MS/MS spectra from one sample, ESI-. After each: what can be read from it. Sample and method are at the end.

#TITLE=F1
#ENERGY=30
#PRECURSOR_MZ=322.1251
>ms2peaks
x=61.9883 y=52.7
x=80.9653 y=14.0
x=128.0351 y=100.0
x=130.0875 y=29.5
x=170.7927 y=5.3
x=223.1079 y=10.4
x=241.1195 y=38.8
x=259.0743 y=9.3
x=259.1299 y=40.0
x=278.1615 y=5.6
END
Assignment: No confident match or formula. tR 3.2 min.

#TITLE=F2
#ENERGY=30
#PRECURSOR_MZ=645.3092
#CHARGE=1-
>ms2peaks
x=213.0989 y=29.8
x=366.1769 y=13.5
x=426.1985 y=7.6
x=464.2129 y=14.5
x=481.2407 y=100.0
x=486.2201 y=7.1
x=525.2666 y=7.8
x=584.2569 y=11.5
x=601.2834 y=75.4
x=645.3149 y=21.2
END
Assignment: No confident match or formula. tR 3.2 min.

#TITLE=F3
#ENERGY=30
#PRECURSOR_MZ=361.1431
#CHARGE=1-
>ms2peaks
x=74.0246 y=15.6 <C2H4NO2->
x=120.0122 y=33.5 <C3H6NO2S->
x=240.1236 y=100.0 <C12H18NO4->
END
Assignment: Tentative composition C15H25N2O6S-. Confidence 0.52. tR 3.1 min.

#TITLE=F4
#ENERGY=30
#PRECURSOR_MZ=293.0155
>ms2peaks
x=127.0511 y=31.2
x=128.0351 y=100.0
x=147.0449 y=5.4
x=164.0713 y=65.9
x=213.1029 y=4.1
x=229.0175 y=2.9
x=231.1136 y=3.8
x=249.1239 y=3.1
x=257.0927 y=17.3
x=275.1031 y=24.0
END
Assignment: No confident match or formula. The spectrum may be mixed. tR 3.3 min.

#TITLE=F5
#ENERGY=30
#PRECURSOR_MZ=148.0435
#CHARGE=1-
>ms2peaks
x=46.9960 y=100.0 <CH3S->
x=49.0370 y=4.4
x=58.0765 y=4.7
x=91.0754 y=3.5
x=103.9499 y=4.5
x=148.0431 y=18.3 <C5H10NO2S- (precursor)>
END
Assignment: C5H10NO2S-; most likely C5H11NO2S as [M-H]-. No structure assigned. Confidence 0.72. tR 3.2 min.
Structure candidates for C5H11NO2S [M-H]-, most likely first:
- Methionine, CSCCC(N)C(=O)O: 0.48
- something else: 0.52

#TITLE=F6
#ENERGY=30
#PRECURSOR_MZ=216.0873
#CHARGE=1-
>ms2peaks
x=98.0245 y=7.4 <C4H4NO2->
x=99.0086 y=2.3
x=116.0715 y=100.0 <C5H10NO2->
x=125.8736 y=3.4
x=128.1078 y=4.4 <C7H14NO- loss of C2O4>
x=136.0410 y=2.0
x=137.0246 y=2.7
x=154.0869 y=25.3 <C8H12NO2- loss of CH2O3>
x=172.0401 y=2.4
x=198.0765 y=25.9 <C9H12NO4- loss of H2O>
END
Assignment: [M-H]- of C9H15NO5; best candidate, uncertain: 2-(3-carboxypropanoylamino)-3-methylbutanoic acid, CC(C)C(NC(=O)CCC(=O)O)C(=O)O. Likely class: Carboxylic acids and derivatives. Confidence 0.68. tR 3.2 min.
Structure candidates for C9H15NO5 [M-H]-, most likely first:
- 2-(3-carboxypropanoylamino)-3-methylbutanoic acid, CC(C)C(NC(=O)CCC(=O)O)C(=O)O: 0.68
- N-(3-carboxypropanoyl)-norvaline, CCCC(NC(=O)CCC(=O)O)C(=O)O: 0.08
- something else: 0.24

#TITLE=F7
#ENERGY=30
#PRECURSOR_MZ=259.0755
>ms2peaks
x=128.0350 y=100.0 <C5H6NO3->
x=130.0871 y=52.4 <C6H12NO2->
x=179.1184 y=2.2
x=197.1292 y=15.4
x=223.1085 y=15.1
x=241.1189 y=24.1
END
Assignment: Tentatively PyroGlu-Met, CSCCC(NC(=O)C1CCC(=O)N1)C(=O)O or a related isomer (C10H16N2O4S, [M-H]-). Likely class: Carboxylic acids and derivatives. A better scan would help confirm this. Confidence 0.66. The spectrum may be mixed. tR 3.1 min.
Structure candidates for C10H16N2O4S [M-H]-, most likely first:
- PyroGlu-Met, CSCCC(NC(=O)C1CCC(=O)N1)C(=O)O: 0.66
- something else: 0.34

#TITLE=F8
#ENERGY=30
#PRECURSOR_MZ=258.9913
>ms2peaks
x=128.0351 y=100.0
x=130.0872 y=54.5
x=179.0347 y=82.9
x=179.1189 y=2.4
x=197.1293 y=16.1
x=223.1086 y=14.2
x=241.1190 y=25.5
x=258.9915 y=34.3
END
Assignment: C9H7O7S-; most likely C9H8O7S as [M-H]-. No structure assigned. Some main peaks are unassigned, so the spectrum may be mixed. The spectrum may be mixed. tR 3.2 min.

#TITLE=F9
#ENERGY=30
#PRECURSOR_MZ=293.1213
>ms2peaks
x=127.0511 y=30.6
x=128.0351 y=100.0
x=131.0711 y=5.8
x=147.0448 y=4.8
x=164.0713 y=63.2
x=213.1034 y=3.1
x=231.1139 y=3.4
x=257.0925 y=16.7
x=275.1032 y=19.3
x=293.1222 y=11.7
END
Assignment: Unassigned. The spectrum may be mixed. tR 3.3 min.

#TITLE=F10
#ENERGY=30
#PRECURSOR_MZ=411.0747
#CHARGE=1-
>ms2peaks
x=80.9655 y=2.0 <HO3S->
x=114.9856 y=1.1 <C4H3O2S->
x=118.0506 y=1.0
x=132.9962 y=1.9 <C4H5O3S->
x=245.2688 y=0.9
x=301.1069 y=2.3 <C17H17O5->
x=331.1181 y=26.1 <C18H19O6- loss of SO3>
x=411.0741 y=100.0 <C18H19O9S- (precursor)>
END
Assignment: C18H19O9S-; most likely C18H20O9S as [M-H]-. No structure assigned. Confidence 0.80. tR 3.3 min.

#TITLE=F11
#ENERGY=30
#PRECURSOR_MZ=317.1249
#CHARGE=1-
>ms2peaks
x=74.0246 y=76.7 <C2H4NO2->
x=80.9651 y=7.6
x=87.0563 y=19.0 <C3H7N2O->
x=113.0354 y=18.9 <C4H5N2O2->
x=116.0504 y=16.7 <C8H6N->
x=144.0775 y=100.0 <C5H10N3O2->
x=188.0672 y=93.6 <C6H10N3O4->
x=279.9491 y=13.5
x=281.9468 y=14.5
x=317.1250 y=49.0 <C15H17N4O4- (precursor)>
END
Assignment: Tentatively NCC(=O)NC(Cc1c[nH]c2ccccc12)C(=O)NCC(=O)O or a related isomer (C15H18N4O4, [M-H]-). Likely class: Carboxylic acids and derivatives. Confidence 0.52. tR 3.2 min.
Structure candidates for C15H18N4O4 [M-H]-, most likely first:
- NCC(=O)NC(Cc1c[nH]c2ccccc12)C(=O)NCC(=O)O: 0.52
- NC(Cc1c[nH]c2ccccc12)C(=O)NCC(=O)NCC(=O)O: 0.06
- something else: 0.42

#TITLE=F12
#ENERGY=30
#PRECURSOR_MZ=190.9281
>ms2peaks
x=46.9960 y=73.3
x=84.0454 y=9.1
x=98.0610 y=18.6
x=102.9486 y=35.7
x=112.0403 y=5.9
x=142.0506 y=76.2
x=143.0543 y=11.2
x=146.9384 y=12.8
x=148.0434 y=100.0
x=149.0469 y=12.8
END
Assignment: Reads as inorganic or metal-containing ion. A better scan would help confirm this. Confidence 0.78. The spectrum may be mixed. tR 3.2 min.

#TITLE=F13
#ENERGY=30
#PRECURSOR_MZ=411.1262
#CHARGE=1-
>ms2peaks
x=74.0247 y=8.7 <C2H4NO2- glycinate>
x=100.0038 y=56.0 <C3H2NO3->
x=100.0400 y=4.6 <C4H6NO2->
x=118.0508 y=100.0 <C4H8NO3- (piece *NC(C(=O)O)C(C)O)>
x=144.0300 y=52.6 <C5H6NO4- (piece *C(=O)NC(C(=O)O)C(C)O)>
x=160.0257 y=3.5
END
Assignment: [M-H]- of C15H20N6O8, probably N6-Threonylcarbamoyladenosine, CC(O)C(NC(=O)Nc1ncnc2c1ncn2C1OC(CO)C(O)C1O)C(=O)O. Likely class: Purine nucleosides. Confidence 0.86. tR 3.1 min.
Structure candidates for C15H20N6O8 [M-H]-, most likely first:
- N6-Threonylcarbamoyladenosine, CC(O)C(NC(=O)Nc1ncnc2c1ncn2C1OC(CO)C(O)C1O)C(=O)O: 0.86
- something else: 0.14

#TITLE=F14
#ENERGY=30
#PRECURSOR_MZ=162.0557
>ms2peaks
x=41.9985 y=1.0 <CNO->
x=79.9574 y=0.8
x=119.0504 y=1.2 <C8H7O- loss of HNCO>
x=120.0450 y=0.8 <C7H6NO- loss of C2H2O>
x=134.0614 y=0.7 <C8H8NO- loss of CO>
x=144.0451 y=1.0 <C9H6NO- loss of H2O>
x=147.0323 y=1.4 <C8H5NO2-•>
x=160.0401 y=4.8
x=162.0556 y=100.0 <C9H8NO2- (precursor)>
END
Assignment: The ion is C9H8NO2-. Confidence 1.00. tR 3.3 min.

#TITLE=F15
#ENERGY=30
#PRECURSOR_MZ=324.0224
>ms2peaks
x=59.0137 y=8.8 <C2H3O2->
x=71.0139 y=4.3 <C3H3O2->
x=89.0242 y=13.8 <C3H5O3->
x=101.0243 y=6.4 <C4H5O3->
x=119.0349 y=7.3
x=244.1300 y=4.8
x=263.0039 y=6.1
x=288.1554 y=14.3
x=306.0121 y=19.4 <C11H8N5O2S2- loss of H2O>
x=324.0223 y=100.0 <C11H10N5O3S2- (precursor)>
END
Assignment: Tentative composition C11H10N5O3S2-. A better scan would help confirm this. Confidence 0.79. tR 3.1 min.

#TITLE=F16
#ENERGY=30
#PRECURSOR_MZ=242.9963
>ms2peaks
x=96.9598 y=3.8
x=119.0501 y=8.8 <C8H7O->
x=128.0351 y=2.2
x=155.1069 y=6.2
x=162.0561 y=7.1
x=163.0398 y=100.0 <C9H7O3- loss of SO3>
x=199.0956 y=5.3
x=206.0453 y=11.1
x=207.0489 y=24.3
x=242.9964 y=12.2 <C9H7O6S- (precursor)>
END
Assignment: Tentatively 4-Hydroxycinnamic acid sulfate, O=C(O)C=Cc1ccc(OS(=O)(=O)O)cc1 or a related isomer (C9H8O6S, [M-H]-). Confidence 0.59. The spectrum may be mixed. tR 3.4 min.

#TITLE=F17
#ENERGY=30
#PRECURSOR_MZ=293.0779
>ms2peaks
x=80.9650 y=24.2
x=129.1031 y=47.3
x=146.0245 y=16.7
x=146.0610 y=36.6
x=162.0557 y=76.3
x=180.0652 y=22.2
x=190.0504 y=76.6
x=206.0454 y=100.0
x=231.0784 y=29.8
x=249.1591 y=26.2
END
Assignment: Tentative formulas, best first: C13H13N2O6- (score 0.52, explains 70%). Under C13H13N2O6-: fragment formulas: 206.0454 C10H8NO4-, 190.0504 C10H8NO3-, 162.0557 C9H8NO2-, 146.0610 C9H8NO-. tR 3.1 min.

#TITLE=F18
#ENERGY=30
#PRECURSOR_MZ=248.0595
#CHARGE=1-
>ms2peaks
x=67.9615 y=6.3
x=79.9574 y=19.0
x=80.9652 y=22.4 <HO3S->
x=138.0564 y=12.2 <C7H8NO2->
x=148.0435 y=100.0 <C5H10NO2S->
x=149.0807 y=6.0 <C6H13O4- loss of C3HNOS>
x=182.0469 y=11.2
x=186.0591 y=84.3 <C8H12NO2S- loss of CH2O3>
x=230.0489 y=40.3 <C9H12NO4S- loss of H2O>
END
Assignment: [M-H]- of C9H15NO5S; best candidate, uncertain: N-succinyl methionine, CSCCC(NC(=O)CCC(=O)O)C(=O)O. Likely class: Carboxylic acids and derivatives. Confidence 0.64. tR 3.3 min.
Structure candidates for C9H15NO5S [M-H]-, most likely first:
- N-succinyl methionine, CSCCC(NC(=O)CCC(=O)O)C(=O)O: 0.64
- something else: 0.36

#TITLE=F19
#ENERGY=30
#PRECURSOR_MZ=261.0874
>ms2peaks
x=113.0354 y=37.1 <C4H5N2O2->
x=126.0432 y=100.0 <C5H6N2O2-•>
x=128.0349 y=67.2 <C5H6NO3->
x=129.0388 y=36.6
x=130.0395 y=48.0
x=130.0871 y=39.4
x=175.0875 y=47.2 <C10H11N2O- loss of C3H2O3>
x=200.0712 y=41.2 <C12H10NO2- loss of CH3NO2>
x=217.0979 y=57.1 <C12H13N2O2- loss of CO2>
x=261.0879 y=28.8 <C13H13N2O4- (precursor)>
END
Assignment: C13H13N2O4-; most likely C13H14N2O4 as [M-H]-. No structure assigned. Likely class: Carboxylic acids and derivatives. Confidence 0.76. The spectrum may be mixed. tR 3.2 min.
Structure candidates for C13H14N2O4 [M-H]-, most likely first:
- O=C(O)CC1NC(=O)C(Cc2ccccc2)NC1=O: 0.38
- 2-(3-amino-2,5-dioxopyrrolidin-1-yl)-3-phenylpropanoic acid, NC1CC(=O)N(C(Cc2ccccc2)C(=O)O)C1=O: 0.06
- something else: 0.56

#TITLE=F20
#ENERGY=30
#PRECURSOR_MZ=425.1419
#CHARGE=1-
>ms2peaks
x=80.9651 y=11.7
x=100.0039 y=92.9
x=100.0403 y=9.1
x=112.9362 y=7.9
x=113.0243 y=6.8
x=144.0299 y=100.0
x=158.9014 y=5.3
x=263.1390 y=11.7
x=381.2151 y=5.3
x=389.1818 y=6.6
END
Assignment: The ion is C18H26NaO10-. Another ion of the same compound would help confirm this. Some main peaks are unassigned, so the spectrum may be mixed. tR 3.3 min.

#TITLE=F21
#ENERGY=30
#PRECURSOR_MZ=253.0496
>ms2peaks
x=61.9883 y=100.0
x=79.9576 y=5.9
x=80.9654 y=9.7 <HO3S->
x=96.9599 y=14.6 <HO4S->
x=145.0406 y=5.6
x=174.0562 y=24.6
END
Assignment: Tentative composition C7H13N2O6S-. Confidence 0.79. tR 3.2 min.

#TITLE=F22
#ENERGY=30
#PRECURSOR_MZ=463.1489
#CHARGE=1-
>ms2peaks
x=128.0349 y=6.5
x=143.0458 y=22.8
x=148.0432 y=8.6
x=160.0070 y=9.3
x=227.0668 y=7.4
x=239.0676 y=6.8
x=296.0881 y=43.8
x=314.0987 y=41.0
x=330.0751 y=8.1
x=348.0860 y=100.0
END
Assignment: Tentative formulas, best first: C17H27N4O9S- (score 0.18, explains 98%). tR 3.2 min.

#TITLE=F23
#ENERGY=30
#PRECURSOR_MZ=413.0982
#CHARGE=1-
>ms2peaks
x=162.0557 y=28.8 <C9H8NO2->
x=206.0453 y=100.0 <C10H8NO4->
x=333.1335 y=4.2
END
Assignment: Tentative composition C20H17N2O8-. A better scan would help confirm this. Confidence 0.74. tR 3.3 min.

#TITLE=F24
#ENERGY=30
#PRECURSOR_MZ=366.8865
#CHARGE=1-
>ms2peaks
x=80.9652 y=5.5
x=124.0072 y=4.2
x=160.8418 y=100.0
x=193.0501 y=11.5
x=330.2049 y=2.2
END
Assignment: Reads as inorganic or metal-containing ion. Confidence 0.80. tR 3.4 min.

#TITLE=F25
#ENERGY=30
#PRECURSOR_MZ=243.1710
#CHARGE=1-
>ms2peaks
x=59.0137 y=6.0 <C2H3O2->
x=80.9650 y=2.5
x=124.0072 y=1.5
x=130.0872 y=19.8 <C6H12NO2->
x=145.1001 y=1.8
x=163.0233 y=1.5
x=199.1096 y=1.7
x=199.1813 y=34.8 <C11H23N2O- loss of CO2>
x=225.1131 y=2.5
x=243.1709 y=100.0 <C12H23N2O3- (precursor)>
END
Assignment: Tentatively Leucylleucine, CC(C)CC(N)C(=O)NC(CC(C)C)C(=O)O or a related isomer (C12H24N2O3, [M-H]-). Confidence 0.65. tR 3.3 min.
Structure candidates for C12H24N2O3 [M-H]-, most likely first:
- Leucylleucine, CC(C)CC(N)C(=O)NC(CC(C)C)C(=O)O: 0.16
- H-Leu-Ile-OH, CCC(C)C(NC(=O)C(N)CC(C)C)C(=O)O: 0.07
- H-Ile-Leu-OH, CCC(C)C(N)C(=O)NC(CC(C)C)C(=O)O: 0.04
- Isoleucylisoleucine, CCC(C)C(N)C(=O)NC(C(=O)O)C(C)CC: 0.04
- something else: 0.69

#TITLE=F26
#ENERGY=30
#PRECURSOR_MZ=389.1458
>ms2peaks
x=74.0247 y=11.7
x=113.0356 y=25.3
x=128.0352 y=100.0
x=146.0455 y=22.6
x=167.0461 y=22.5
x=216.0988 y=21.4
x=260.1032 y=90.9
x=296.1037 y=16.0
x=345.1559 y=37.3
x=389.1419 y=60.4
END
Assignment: Tentative formulas, best first: C18H21N4O6- (score 0.79, explains 86%). The first would be C18H22N4O6 as [M-H]-. Under C18H21N4O6-: peaks explained: 345.1559 C17H21N4O4-, 296.1037 C16H14N3O3-, 260.1032 C13H14N3O3-, 216.0988 C8H14N3O4-, 167.0461 C7H7N2O3-, 146.0455 C5H8NO4-, 128.0352 C5H6NO3-, 113.0356 C4H5N2O2-, 74.0247 C2H4NO2-. Losses from the precursor: CO2 to 345.1559, C5H7NO3 to 260.1032. tR 3.2 min.

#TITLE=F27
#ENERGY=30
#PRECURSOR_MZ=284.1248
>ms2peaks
x=80.9652 y=8.7
x=127.0878 y=15.1 <C6H11N2O->
x=130.0872 y=72.6 <C6H12NO2->
x=143.1189 y=18.2 <C7H15N2O->
x=153.0668 y=19.1 <C7H9N2O2->
x=158.0641 y=8.8
x=204.0697 y=20.7
x=223.1077 y=12.0 <C11H15N2O3- loss of CH3NO2>
x=240.1712 y=89.7
x=267.0981 y=100.0 <C12H15N2O5- loss of NH3>
END
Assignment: Tentative composition C12H18N3O5-. Confidence 0.68. The spectrum may be mixed. tR 3.2 min.

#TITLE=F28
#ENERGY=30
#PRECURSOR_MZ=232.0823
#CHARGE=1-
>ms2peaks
x=79.9572 y=18.3
x=94.0661 y=49.0 <C6H8N->
x=116.0715 y=64.0 <C5H10NO2->
x=126.0918 y=14.1 <C7H12NO->
x=141.9362 y=9.5
x=152.0716 y=11.6 <C8H10NO2- loss of CH4O4>
x=157.9311 y=10.0
x=188.1188 y=100.0
x=196.0612 y=37.2 <C9H10NO4- loss of 2 H2O>
x=214.0723 y=12.1 <C9H12NO5- loss of H2O>
END
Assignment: The ion is C9H14NO6-. Likely class: Carboxylic acids and derivatives. Confidence 1.00. The spectrum may be mixed. tR 3.2 min.

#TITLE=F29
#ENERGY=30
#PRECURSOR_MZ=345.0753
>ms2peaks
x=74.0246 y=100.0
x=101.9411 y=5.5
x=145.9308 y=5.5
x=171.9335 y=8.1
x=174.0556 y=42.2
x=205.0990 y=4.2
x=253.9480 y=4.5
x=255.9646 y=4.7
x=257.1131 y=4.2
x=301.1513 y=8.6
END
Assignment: Tentative formulas, best first: C13H17N2O7S- (score 0.79, explains 45%). The first would be C13H18N2O7S as [M-H]-. Under C13H17N2O7S-: assigned ions: 257.1131 C11H17N2O5-, 174.0556 C10H8NO2-, 74.0246 C2H4NO2-. tR 3.1 min.

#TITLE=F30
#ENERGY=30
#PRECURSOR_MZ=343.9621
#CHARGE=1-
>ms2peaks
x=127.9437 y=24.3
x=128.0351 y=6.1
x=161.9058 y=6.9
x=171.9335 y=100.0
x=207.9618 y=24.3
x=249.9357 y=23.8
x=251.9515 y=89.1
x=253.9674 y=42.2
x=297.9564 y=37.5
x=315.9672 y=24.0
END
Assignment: Reads as inorganic or metal-containing ion. Confidence 0.80. tR 3.1 min.

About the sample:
Species: Mus musculus
Instrument: Thermo Orbitrap Exploris 120
Treatment: saline control (gavage)
Dose: 0 mg/kg
Extract: 80% methanol-water
Strain: C57BL/6J
Time: 8 weeks
Material: ileal contents
Study: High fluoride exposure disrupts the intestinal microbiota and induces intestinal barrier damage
